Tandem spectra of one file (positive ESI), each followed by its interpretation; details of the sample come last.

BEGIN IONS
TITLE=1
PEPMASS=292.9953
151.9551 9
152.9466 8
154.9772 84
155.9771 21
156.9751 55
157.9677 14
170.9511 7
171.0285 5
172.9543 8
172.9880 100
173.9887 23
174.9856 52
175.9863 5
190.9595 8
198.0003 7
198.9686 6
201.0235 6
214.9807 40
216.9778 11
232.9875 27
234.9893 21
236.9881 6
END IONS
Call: Likely inorganic or metal-containing ion. (p = 0.80). tR 17 s.

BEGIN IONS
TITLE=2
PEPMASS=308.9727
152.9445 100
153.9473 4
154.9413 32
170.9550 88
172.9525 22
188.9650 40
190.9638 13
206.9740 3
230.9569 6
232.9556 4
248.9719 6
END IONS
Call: Likely inorganic or metal-containing ion. (p = 0.80). tR 19 s.

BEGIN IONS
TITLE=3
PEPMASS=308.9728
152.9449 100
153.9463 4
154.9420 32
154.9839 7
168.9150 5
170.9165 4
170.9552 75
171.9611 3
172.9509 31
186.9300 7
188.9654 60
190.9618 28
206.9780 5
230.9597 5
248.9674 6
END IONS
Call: Likely inorganic or metal-containing ion. (p = 0.80). tR 47 s.

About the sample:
MS platform: maXis
Preparation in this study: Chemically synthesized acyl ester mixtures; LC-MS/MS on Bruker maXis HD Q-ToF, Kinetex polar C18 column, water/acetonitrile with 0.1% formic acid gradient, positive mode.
Material: synthetic acyl ester mixture with fatty acid C19:0
Run type: standard
Method: LC-MS/MS, maXis Q-ToF, positive mode
Study: Synthetic mixtures of acyl esters
